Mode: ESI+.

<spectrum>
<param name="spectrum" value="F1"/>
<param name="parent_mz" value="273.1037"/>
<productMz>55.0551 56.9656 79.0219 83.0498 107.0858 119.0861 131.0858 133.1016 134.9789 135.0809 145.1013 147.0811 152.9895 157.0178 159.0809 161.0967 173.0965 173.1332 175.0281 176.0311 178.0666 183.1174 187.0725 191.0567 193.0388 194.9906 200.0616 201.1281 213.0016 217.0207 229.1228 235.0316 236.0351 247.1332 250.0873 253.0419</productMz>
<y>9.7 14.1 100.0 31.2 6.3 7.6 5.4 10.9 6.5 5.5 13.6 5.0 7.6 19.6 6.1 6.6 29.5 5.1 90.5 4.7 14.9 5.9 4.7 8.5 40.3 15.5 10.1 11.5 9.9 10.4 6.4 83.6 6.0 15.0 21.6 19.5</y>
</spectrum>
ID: By mass alone: 145.1013 C11H13+, 135.0809 C9H11O+, 133.1016 C10H13+, 131.0858 C10H11+, 107.0858 C8H11+. No confident formula. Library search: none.

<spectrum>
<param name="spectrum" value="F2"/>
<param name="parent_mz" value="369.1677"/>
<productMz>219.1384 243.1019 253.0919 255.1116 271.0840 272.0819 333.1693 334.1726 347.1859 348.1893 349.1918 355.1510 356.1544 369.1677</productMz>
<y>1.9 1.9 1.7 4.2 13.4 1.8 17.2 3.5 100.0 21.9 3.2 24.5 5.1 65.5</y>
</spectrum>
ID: Composition C20H26NaO5+; not identified further. Another ion of the same compound would help confirm this. Much of the strong signal is not assigned to this ion.

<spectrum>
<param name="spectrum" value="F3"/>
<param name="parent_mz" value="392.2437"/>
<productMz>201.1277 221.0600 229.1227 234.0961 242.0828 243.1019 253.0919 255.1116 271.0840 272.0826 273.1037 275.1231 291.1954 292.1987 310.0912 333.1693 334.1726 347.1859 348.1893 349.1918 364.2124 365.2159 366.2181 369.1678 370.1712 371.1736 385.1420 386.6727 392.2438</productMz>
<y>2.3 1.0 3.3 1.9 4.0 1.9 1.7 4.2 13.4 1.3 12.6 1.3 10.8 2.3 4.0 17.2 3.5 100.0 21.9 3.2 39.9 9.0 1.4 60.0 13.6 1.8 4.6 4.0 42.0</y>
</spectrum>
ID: Losses from the precursor: C2H4 to 364.2124, C2H7N to 347.1859, C3H9N to 333.1693. No confident formula. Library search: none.

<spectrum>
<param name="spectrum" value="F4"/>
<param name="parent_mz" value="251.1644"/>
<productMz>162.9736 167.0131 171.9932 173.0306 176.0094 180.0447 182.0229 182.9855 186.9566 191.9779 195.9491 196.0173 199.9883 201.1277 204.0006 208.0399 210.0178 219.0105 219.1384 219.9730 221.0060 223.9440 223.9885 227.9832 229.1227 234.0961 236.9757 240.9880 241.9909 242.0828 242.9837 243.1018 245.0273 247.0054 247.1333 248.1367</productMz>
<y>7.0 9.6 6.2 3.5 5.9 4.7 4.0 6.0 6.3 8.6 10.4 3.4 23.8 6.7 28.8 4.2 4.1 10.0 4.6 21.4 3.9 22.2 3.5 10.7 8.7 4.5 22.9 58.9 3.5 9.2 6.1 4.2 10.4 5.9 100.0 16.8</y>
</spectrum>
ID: Composition C15H23O3+; not identified further. This scan alone may not settle the call. Much of the strong signal is not assigned to this ion.

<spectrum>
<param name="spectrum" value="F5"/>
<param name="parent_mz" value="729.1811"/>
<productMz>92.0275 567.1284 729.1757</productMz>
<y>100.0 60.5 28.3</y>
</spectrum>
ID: Ion formula probably C38H33O15+. Much of the strong signal is not assigned to this ion.

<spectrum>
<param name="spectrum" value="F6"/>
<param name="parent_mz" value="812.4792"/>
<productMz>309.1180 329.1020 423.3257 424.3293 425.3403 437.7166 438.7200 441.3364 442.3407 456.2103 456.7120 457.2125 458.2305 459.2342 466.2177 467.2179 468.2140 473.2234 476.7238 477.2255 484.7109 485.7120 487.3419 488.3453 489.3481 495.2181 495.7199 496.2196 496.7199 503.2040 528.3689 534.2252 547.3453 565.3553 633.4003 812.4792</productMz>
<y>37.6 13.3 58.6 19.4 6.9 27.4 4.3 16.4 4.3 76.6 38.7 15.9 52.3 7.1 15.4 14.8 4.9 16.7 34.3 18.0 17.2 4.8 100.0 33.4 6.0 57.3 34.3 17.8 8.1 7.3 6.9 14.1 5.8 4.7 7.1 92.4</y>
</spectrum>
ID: C42H70NO14+; most likely C42H66O14 as [M+NH4]+. No structure assigned.

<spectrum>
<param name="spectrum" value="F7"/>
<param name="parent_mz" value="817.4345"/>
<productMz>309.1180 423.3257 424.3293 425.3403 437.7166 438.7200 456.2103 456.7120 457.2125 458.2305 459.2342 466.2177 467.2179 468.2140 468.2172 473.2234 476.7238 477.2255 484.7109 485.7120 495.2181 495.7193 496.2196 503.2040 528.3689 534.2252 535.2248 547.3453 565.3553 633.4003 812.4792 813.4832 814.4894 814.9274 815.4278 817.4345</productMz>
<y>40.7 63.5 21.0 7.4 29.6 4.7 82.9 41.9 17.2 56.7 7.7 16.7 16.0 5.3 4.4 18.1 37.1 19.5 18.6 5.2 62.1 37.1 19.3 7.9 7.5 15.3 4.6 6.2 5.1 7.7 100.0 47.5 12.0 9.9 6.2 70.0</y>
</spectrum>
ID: Ion formula probably C42H66NaO14+.

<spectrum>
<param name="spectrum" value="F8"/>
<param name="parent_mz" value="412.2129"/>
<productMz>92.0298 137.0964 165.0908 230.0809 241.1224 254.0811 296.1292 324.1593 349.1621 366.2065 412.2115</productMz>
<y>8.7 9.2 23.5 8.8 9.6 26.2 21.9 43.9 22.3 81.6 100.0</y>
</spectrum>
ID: Losses from the precursor: CH2O2 to 366.2065. By mass alone: 137.0964 C9H13O+. Ranked ion formulas (unconfirmed): C24H30NO5+, score 0.44. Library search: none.

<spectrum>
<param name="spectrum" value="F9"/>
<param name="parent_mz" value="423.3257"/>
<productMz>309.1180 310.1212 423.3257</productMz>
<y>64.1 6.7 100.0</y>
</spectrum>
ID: Composition C29H43O2+; not identified further. Possibly formed in the source.

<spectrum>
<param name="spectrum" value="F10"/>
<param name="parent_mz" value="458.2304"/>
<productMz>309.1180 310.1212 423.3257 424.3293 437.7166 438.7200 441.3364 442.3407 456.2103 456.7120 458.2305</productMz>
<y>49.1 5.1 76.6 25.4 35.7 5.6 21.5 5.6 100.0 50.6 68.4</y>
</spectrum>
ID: Composition C29H32NO4+; not identified further. Possibly formed in the source. Much of the strong signal is not assigned to this ion.

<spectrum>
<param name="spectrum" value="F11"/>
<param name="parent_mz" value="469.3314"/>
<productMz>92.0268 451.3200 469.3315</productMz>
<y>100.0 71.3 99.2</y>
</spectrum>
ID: Composition C30H45O4+; not identified further. This scan alone may not settle the call.

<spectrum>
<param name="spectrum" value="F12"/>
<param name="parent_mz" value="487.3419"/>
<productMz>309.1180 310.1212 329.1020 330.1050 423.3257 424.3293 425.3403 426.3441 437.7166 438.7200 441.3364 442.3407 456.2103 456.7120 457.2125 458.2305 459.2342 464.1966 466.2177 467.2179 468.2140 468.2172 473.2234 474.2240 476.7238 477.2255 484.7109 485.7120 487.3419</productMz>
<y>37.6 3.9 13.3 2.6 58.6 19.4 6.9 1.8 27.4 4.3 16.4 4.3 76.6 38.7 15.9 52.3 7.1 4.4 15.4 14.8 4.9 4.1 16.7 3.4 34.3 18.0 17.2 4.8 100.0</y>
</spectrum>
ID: Ion formula probably C30H47O5+. Possibly formed in the source. Much of the strong signal is not assigned to this ion.

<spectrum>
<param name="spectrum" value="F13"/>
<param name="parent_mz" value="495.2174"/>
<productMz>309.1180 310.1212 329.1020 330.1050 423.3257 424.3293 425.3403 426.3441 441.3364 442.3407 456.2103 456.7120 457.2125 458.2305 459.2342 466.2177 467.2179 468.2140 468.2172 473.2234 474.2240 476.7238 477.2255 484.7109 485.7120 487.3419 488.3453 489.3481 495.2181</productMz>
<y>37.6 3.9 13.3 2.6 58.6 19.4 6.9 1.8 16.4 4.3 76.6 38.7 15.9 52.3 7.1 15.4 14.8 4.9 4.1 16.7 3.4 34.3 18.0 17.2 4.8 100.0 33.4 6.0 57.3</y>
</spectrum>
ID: Composition C32H31O5+; not identified further. Possibly formed in the source. Much of the strong signal is not assigned to this ion.

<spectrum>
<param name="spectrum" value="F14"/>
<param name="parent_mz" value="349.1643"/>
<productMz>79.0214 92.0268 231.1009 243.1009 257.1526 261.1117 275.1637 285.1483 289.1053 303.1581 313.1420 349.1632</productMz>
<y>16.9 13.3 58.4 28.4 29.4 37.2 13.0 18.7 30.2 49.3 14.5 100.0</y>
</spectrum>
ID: C19H25O6+; most likely C19H24O6 as [M+H]+. No structure assigned. Confidence 0.71.
Peaks:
- 231.1009 C14H15O3+
- 243.1009 C15H15O3+
- 261.1117 C15H17O4+ (C4H8O2 lost)
- 275.1637 C17H23O3+ (C2H2O3 lost)
- 285.1483 C18H21O3+ (CH2O2 + H2O lost)
- 349.1632 C19H25O6+ precursor

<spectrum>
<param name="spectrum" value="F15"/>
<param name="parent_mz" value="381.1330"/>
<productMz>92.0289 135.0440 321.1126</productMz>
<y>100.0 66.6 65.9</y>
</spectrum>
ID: Composition C22H21O6+; not identified further. This scan alone may not settle the call. Confidence 0.98.
Peaks:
- 135.0440 C8H7O2+
- 321.1126 C20H17O4+ (C2H4O2 lost)

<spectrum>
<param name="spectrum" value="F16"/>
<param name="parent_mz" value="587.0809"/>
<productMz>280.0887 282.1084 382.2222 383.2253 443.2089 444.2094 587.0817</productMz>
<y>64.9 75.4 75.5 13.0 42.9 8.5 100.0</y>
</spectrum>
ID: Ion formula probably C30H19O13+. This scan alone may not settle the call.
